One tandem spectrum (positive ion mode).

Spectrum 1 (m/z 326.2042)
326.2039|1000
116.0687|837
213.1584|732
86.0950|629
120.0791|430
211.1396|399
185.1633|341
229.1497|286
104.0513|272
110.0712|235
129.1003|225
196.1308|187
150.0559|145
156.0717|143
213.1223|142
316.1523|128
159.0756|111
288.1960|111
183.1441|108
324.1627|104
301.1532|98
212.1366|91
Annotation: Likely formula C16H27N3O4 ([M+H]+, ion C16H28N3O4+). This scan alone may not settle the call. RT = 129 s.
Chance of each structure for C16H27N3O4 [M+H]+: Ile-Pro-Pro, CCC(C)C(N)C(=O)N1CCCC1C(=O)N1CCCC1C(=O)O 31% | Leu-Pro-Pro, CC(C)CC(N)C(=O)N1CCCC1C(=O)N1CCCC1C(=O)O 29% | none of these 40%
Assigned peaks: 86.0950 = C5H12N+ | 110.0712 = C5H8N3+ | 116.0687 = C5H10NO2+ | 120.0791 = C8H10N+ | 129.1003 = C6H13N2O+ (loss of C10H15NO3) | 159.0756 = C6H11N2O3+ (loss of C10H17NO) | 185.1633 = C10H21N2O+ (loss of C6H7NO3) | 196.1308 = C11H18NO2+ (loss of C5H10N2O2) | 212.1366 = C10H18N3O2+ (loss of C6H10O2) | 213.1223 = C10H17N2O3+ (loss of C6H11NO) | 213.1584 = C11H21N2O2+ (loss of C5H7NO2) | 326.2039 = C16H28N3O4+ (precursor)

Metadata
Organism: Mus musculus
Mass spectrometer: maXis
Preparation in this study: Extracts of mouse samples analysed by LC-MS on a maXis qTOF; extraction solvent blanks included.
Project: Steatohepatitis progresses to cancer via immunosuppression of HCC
